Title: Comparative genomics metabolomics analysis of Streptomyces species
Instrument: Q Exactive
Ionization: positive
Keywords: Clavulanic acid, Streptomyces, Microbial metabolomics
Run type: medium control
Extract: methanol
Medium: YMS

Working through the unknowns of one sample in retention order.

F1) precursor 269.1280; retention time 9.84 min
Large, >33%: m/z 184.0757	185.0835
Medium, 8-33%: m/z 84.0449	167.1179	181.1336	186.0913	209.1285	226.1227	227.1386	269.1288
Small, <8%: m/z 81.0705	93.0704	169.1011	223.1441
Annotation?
Reads as calcium adduct ion (CaC10H24NO3Na+). Confidence 0.57.

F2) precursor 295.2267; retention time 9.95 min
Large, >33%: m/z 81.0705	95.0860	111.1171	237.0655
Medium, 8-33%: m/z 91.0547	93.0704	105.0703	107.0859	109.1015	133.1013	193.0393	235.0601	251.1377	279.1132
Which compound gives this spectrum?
Low-mass fragments fit 133.1013 C10H13+, 111.1171 C8H15+, 109.1015 C8H13+, 107.0859 C8H11+, 105.0703 C8H9+, 95.0860 C7H11+, 93.0704 C7H9+, 91.0547 C7H7+. Possible markers: 91.0547 (benzyl or tropylium). No formula scored well. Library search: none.

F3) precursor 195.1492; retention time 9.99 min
Large, >33%: m/z 70.0658 [C4H8N+]	72.0814 [C4H10N+]	81.0705 [C6H9+]	95.0860 [C7H11+]	98.0605 [C5H8NO+ loss of C6H11N]	123.0443	169.1334 [C9H17N2O+ loss of C2H2]
Medium, 8-33%: m/z 81.0341 [C5H5O+]	91.0547 [C7H7+]	109.1015 [C8H13+ loss of C3H6N2O]	124.1122 [C8H14N+ loss of C3H5NO]	133.1012 [C10H13+ loss of CH6N2O]	141.0921	155.0845
What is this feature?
The ion is C11H19N2O+. This scan alone may not settle the call. Confidence 0.94.

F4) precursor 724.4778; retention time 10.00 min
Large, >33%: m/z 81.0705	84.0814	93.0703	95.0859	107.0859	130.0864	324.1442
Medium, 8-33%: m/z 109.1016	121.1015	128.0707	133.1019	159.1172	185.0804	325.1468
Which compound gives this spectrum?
Formula candidates: C43H66NO8+ (91% of fragment height). Top candidate: [M+H]+ of C43H65NO8. If C43H66NO8+: assigned ions: 324.1442 C16H22NO6+, 185.0804 C9H13O4+, 159.1172 C12H15+, 133.1019 C10H13+, 130.0864 C6H12NO2+, 128.0707 C6H10NO2+, 121.1015 C9H13+, 109.1016 C8H13+, 107.0859 C8H11+, 95.0859 C7H11+, 93.0703 C7H9+, 84.0814 C5H10N+, 81.0705 C6H9+. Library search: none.

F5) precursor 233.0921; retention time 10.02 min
Large, >33%: m/z 146.0599 [C9H8NO+ loss of C3H5NO2]	174.0550 [C10H8NO2+ loss of C2H5NO]	174.0909 [C11H12NO+ loss of CHNO2]	192.0654 [C10H10NO3+ loss of C2H3N]	206.0641
Medium, 8-33%: m/z 91.0547 [C7H7+]	96.0449 [C5H6NO+]	105.0702 [C8H9+]	118.0654 [C8H8N+]	188.0534	188.0709 [C11H10NO2+ loss of CH3NO]	188.1523	205.0606 [C10H9N2O3+ loss of C2H4]	216.0655 [C12H10NO3+ loss of NH3]
Identity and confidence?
Best ion formula, uncertain: C12H13N2O3+. Confidence 0.82.

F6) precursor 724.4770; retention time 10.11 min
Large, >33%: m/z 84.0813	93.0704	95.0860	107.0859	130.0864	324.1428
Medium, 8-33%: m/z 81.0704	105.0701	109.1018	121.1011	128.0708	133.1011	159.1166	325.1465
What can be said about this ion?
Low-mass fragments fit 159.1166 C12H15+, 133.1011 C10H13+, 130.0864 C6H12NO2+, 128.0708 C6H10NO2+, 121.1011 C9H13+, 109.1018 C8H13+, 107.0859 C8H11+, 105.0701 C8H9+, 95.0860 C7H11+, 93.0704 C7H9+, 84.0813 C5H10N+, 81.0704 C6H9+. Possible markers: 84.0813 (lysine or pipecolate immonium). Formula candidates: C43H66NO8+ (95% of fragment height). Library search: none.

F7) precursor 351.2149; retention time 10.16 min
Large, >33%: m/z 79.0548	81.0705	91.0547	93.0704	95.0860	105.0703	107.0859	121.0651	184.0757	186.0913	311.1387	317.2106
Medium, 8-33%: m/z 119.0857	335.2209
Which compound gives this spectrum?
Low-mass fragments fit 121.0651 C8H9O+, 119.0857 C9H11+, 107.0859 C8H11+, 105.0703 C8H9+, 95.0860 C7H11+, 93.0704 C7H9+, 91.0547 C7H7+, 81.0705 C6H9+. Possible markers: 91.0547 (benzyl or tropylium). No formula scored well. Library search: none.

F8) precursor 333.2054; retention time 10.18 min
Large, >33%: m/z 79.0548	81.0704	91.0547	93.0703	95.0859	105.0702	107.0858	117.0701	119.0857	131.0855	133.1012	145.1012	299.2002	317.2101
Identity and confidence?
Low-mass fragments fit 145.1012 C11H13+, 133.1012 C10H13+, 131.0855 C10H11+, 119.0857 C9H11+, 117.0701 C9H9+, 107.0858 C8H11+, 105.0702 C8H9+, 95.0859 C7H11+, 93.0703 C7H9+, 91.0547 C7H7+, 81.0704 C6H9+, 79.0548 C6H7+. Possible markers: 91.0547 (benzyl or tropylium). No formula scored well. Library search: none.

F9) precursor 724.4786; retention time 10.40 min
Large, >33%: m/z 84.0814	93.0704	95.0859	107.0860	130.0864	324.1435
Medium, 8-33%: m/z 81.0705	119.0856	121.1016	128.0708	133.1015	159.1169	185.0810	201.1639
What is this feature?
Low-mass fragments fit 159.1169 C12H15+, 133.1015 C10H13+, 130.0864 C6H12NO2+, 128.0708 C6H10NO2+, 121.1016 C9H13+, 119.0856 C9H11+, 107.0860 C8H11+, 95.0859 C7H11+, 93.0704 C7H9+. No formula scored well. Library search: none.

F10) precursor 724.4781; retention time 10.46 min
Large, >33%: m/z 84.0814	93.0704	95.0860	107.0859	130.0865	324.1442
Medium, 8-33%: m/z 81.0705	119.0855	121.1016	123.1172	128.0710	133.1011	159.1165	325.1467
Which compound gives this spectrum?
Formula candidates: C43H66NO8+ (86% of fragment height). Top candidate: [M+H]+ of C43H65NO8. If C43H66NO8+: assigned ions: 324.1442 C16H22NO6+, 159.1165 C12H15+, 133.1011 C10H13+, 130.0865 C6H12NO2+, 128.0710 C6H10NO2+, 123.1172 C9H15+, 121.1016 C9H13+, 119.0855 C9H11+, 107.0859 C8H11+, 95.0860 C7H11+, 93.0704 C7H9+, 84.0814 C5H10N+, 81.0705 C6H9+. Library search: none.

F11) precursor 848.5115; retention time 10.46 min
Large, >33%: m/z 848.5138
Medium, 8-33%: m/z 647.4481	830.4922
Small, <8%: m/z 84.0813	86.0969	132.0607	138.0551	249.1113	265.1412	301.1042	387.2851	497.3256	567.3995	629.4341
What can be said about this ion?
Low-mass fragments fit 138.0551 C7H8NO2+, 86.0969 C5H12N+, 84.0813 C5H10N+. Possible markers: 86.0969 (leucine or isoleucine immonium), 84.0813 (lysine or pipecolate immonium). No formula scored well. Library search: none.

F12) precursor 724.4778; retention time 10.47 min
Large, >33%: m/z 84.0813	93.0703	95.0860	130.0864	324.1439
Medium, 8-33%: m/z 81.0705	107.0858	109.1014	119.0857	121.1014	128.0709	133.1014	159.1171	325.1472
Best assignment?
Formula candidates: C43H66NO8+ (95% of fragment height). Top candidate: [M+H]+ of C43H65NO8. If C43H66NO8+: fragments: 324.1439 C16H22NO6+, 159.1171 C12H15+, 133.1014 C10H13+, 130.0864 C6H12NO2+, 128.0709 C6H10NO2+, 121.1014 C9H13+, 119.0857 C9H11+, 109.1014 C8H13+, 107.0858 C8H11+, 95.0860 C7H11+, 93.0703 C7H9+, 84.0813 C5H10N+, 81.0705 C6H9+. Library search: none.

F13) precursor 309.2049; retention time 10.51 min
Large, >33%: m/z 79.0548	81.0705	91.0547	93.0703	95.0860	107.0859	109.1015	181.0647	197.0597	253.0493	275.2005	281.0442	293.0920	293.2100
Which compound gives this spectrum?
Low-mass fragments fit 109.1015 C8H13+, 107.0859 C8H11+, 95.0860 C7H11+, 93.0703 C7H9+, 91.0547 C7H7+, 81.0705 C6H9+. Possible markers: 91.0547 (benzyl or tropylium). No formula scored well. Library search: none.

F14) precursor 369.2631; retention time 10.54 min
Large, >33%: m/z 329.1931
Medium, 8-33%: m/z 79.0548 [C6H7+]	81.0705 [C6H9+]	91.0547 [C7H7+]	93.0704 [C7H9+]	95.0860 [C7H11+]	105.0702 [C8H9+]	107.0860 [C8H11+]	109.1015 [C8H13+]	119.0857 [C9H11+]	121.1013 [C9H13+]	131.0856 [C10H11+]	155.1178	156.1216
Annotation?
Best ion formula, uncertain: C21H37O5+. Confidence 0.69.
Ranked candidates for C21H36O5 [M+H]+: 0.20 Beta-Cortol, CC12CCC(O)CC1CCC1C2C(O)CC2(C)C1CCC2(O)C(O)CO; 0.80 something else

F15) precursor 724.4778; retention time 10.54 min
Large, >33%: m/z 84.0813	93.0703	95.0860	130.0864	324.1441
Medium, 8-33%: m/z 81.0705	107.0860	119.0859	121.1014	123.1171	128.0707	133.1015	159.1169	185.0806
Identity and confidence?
Formula candidates: C43H66NO8+ (91% of fragment height). Top candidate: [M+H]+ of C43H65NO8. If C43H66NO8+: peaks explained: 324.1441 C16H22NO6+, 185.0806 C9H13O4+, 159.1169 C12H15+, 133.1015 C10H13+, 130.0864 C6H12NO2+, 128.0707 C6H10NO2+, 123.1171 C9H15+, 121.1014 C9H13+, 119.0859 C9H11+, 107.0860 C8H11+, 95.0860 C7H11+, 93.0703 C7H9+, 84.0813 C5H10N+, 81.0705 C6H9+. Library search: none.

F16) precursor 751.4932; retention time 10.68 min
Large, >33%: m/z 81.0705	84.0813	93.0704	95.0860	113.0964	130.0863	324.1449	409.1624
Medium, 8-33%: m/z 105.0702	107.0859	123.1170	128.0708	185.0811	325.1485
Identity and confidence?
Low-mass fragments fit 130.0863 C6H12NO2+, 128.0708 C6H10NO2+, 123.1170 C9H15+, 113.0964 C7H13O+, 107.0859 C8H11+, 105.0702 C8H9+, 95.0860 C7H11+, 93.0704 C7H9+, 84.0813 C5H10N+, 81.0705 C6H9+. Possible markers: 84.0813 (lysine or pipecolate immonium). No formula scored well. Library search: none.

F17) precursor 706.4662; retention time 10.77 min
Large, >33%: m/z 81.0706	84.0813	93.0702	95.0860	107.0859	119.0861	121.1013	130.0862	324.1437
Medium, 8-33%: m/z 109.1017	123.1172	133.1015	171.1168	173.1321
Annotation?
Low-mass fragments fit 171.1168 C13H15+, 133.1015 C10H13+, 130.0862 C6H12NO2+, 123.1172 C9H15+, 121.1013 C9H13+, 119.0861 C9H11+, 109.1017 C8H13+, 107.0859 C8H11+, 95.0860 C7H11+, 93.0702 C7H9+, 84.0813 C5H10N+. Possible markers: 84.0813 (lysine or pipecolate immonium). Formula candidates: C43H64NO7+ (86% of fragment height). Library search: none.

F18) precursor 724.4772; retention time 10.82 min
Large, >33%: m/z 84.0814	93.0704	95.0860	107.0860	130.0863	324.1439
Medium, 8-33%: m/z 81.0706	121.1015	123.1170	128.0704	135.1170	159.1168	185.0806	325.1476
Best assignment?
Low-mass fragments fit 159.1168 C12H15+, 135.1170 C10H15+, 130.0863 C6H12NO2+, 128.0704 C6H10NO2+, 123.1170 C9H15+, 121.1015 C9H13+, 107.0860 C8H11+, 95.0860 C7H11+, 93.0704 C7H9+, 84.0814 C5H10N+. Possible markers: 84.0814 (lysine or pipecolate immonium). Formula candidates: C43H66NO8+ (87% of fragment height). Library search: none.

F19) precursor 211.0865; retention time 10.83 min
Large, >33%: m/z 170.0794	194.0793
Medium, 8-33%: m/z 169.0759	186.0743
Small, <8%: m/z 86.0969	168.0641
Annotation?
The ion is C13H11N2O+. Some main peaks are unassigned, so the spectrum may be mixed.

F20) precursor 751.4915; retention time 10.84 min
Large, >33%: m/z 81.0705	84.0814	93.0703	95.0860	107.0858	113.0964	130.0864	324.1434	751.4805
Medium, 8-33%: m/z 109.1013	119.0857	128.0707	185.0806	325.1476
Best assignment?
Low-mass fragments fit 130.0864 C6H12NO2+, 128.0707 C6H10NO2+, 119.0857 C9H11+, 113.0964 C7H13O+, 109.1013 C8H13+, 107.0858 C8H11+, 95.0860 C7H11+, 93.0703 C7H9+, 84.0814 C5H10N+. Possible markers: 84.0814 (lysine or pipecolate immonium). No formula scored well. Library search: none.

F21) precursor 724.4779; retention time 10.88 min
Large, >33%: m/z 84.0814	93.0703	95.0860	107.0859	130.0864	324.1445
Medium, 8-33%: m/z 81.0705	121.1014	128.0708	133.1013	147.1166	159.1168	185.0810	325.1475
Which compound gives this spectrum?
Formula candidates: C43H66NO8+ (91% of fragment height). Top candidate: [M+H]+ of C43H65NO8. If C43H66NO8+: fragments: 324.1445 C16H22NO6+, 185.0810 C9H13O4+, 159.1168 C12H15+, 147.1166 C11H15+, 133.1013 C10H13+, 130.0864 C6H12NO2+, 128.0708 C6H10NO2+, 121.1014 C9H13+, 107.0859 C8H11+, 95.0860 C7H11+, 93.0703 C7H9+, 84.0814 C5H10N+, 81.0705 C6H9+. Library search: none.

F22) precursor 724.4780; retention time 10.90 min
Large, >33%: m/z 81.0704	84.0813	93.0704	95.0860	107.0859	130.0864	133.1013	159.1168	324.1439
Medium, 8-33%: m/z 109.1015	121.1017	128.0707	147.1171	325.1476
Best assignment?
Formula candidates: C43H66NO8+ (95% of fragment height). Top candidate: [M+H]+ of C43H65NO8. If C43H66NO8+: peaks explained: 324.1439 C16H22NO6+, 159.1168 C12H15+, 147.1171 C11H15+, 133.1013 C10H13+, 130.0864 C6H12NO2+, 128.0707 C6H10NO2+, 121.1017 C9H13+, 109.1015 C8H13+, 107.0859 C8H11+, 95.0860 C7H11+, 93.0704 C7H9+, 84.0813 C5H10N+, 81.0704 C6H9+. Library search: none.

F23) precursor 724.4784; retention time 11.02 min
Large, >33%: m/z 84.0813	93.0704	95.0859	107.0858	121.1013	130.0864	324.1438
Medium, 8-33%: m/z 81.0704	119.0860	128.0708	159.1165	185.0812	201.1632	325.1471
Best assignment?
Formula candidates: C43H66NO8+ (87% of fragment height). Top candidate: [M+H]+ of C43H65NO8. If C43H66NO8+: fragment formulas: 324.1438 C16H22NO6+, 201.1632 C15H21+, 185.0812 C9H13O4+, 159.1165 C12H15+, 130.0864 C6H12NO2+, 128.0708 C6H10NO2+, 121.1013 C9H13+, 119.0860 C9H11+, 107.0858 C8H11+, 95.0859 C7H11+, 93.0704 C7H9+, 84.0813 C5H10N+, 81.0704 C6H9+. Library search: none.

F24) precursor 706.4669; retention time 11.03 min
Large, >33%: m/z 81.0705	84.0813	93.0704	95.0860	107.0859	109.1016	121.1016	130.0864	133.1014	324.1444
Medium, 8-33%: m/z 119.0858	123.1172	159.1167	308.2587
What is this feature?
Low-mass fragments fit 159.1167 C12H15+, 133.1014 C10H13+, 130.0864 C6H12NO2+, 123.1172 C9H15+, 121.1016 C9H13+, 119.0858 C9H11+, 109.1016 C8H13+, 107.0859 C8H11+, 95.0860 C7H11+, 93.0704 C7H9+, 84.0813 C5H10N+. Possible markers: 84.0813 (lysine or pipecolate immonium). Formula candidates: C43H64NO7+ (87% of fragment height). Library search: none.

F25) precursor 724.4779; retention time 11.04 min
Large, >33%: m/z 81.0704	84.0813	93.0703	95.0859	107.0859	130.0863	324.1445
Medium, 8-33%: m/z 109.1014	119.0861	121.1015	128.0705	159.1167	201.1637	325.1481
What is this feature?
Formula candidates: C43H66NO8+ (96% of fragment height). Top candidate: [M+H]+ of C43H65NO8. If C43H66NO8+: assigned ions: 324.1445 C16H22NO6+, 201.1637 C15H21+, 159.1167 C12H15+, 130.0863 C6H12NO2+, 128.0705 C6H10NO2+, 121.1015 C9H13+, 119.0861 C9H11+, 109.1014 C8H13+, 107.0859 C8H11+, 95.0859 C7H11+, 93.0703 C7H9+, 84.0813 C5H10N+, 81.0704 C6H9+. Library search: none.

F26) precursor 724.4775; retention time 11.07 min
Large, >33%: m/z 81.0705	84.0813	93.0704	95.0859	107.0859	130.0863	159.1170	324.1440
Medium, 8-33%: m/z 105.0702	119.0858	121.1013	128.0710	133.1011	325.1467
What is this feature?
Formula candidates: C43H66NO8+ (100% of fragment height). Top candidate: [M+H]+ of C43H65NO8. If C43H66NO8+: fragments: 324.1440 C16H22NO6+, 159.1170 C12H15+, 133.1011 C10H13+, 130.0863 C6H12NO2+, 128.0710 C6H10NO2+, 121.1013 C9H13+, 119.0858 C9H11+, 107.0859 C8H11+, 105.0702 C8H9+, 95.0859 C7H11+, 93.0704 C7H9+, 84.0813 C5H10N+, 81.0705 C6H9+. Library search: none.

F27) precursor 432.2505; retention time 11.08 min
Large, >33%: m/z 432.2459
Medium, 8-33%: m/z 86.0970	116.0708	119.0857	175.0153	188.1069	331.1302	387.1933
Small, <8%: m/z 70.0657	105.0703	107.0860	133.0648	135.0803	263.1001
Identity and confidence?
Precursor loses C2H7N to 387.1933. Low-mass fragments fit 135.0803 C9H11O+, 119.0857 C9H11+, 116.0708 C5H10NO2+, 107.0860 C8H11+, 105.0703 C8H9+. Formula candidates: C21H39NO6P+ (81% of fragment height). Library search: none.

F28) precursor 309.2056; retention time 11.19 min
Large, >33%: m/z 79.0548 [C6H7+]	81.0705 [C6H9+]	91.0547 [C7H7+]	93.0704 [C7H9+]	95.0860 [C7H11+]	105.0703 [C8H9+]	107.0859 [C8H11+]	109.1015 [C8H13+]	119.0857 [C9H11+]	121.1014 [C9H13+]	126.1278	275.2005	293.2089
Medium, 8-33%: m/z 133.1012 [C10H13+]
Best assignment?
The ion is C18H29O4+. Confidence 0.99.

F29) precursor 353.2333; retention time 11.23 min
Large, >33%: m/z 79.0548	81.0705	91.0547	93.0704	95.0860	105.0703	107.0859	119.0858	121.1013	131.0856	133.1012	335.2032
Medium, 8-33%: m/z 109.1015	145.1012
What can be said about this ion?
Low-mass fragments fit 145.1012 C11H13+, 133.1012 C10H13+, 131.0856 C10H11+, 121.1013 C9H13+, 119.0858 C9H11+, 109.1015 C8H13+, 107.0859 C8H11+, 105.0703 C8H9+, 95.0860 C7H11+, 93.0704 C7H9+, 91.0547 C7H7+, 81.0705 C6H9+. Possible markers: 91.0547 (benzyl or tropylium). No formula scored well. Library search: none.
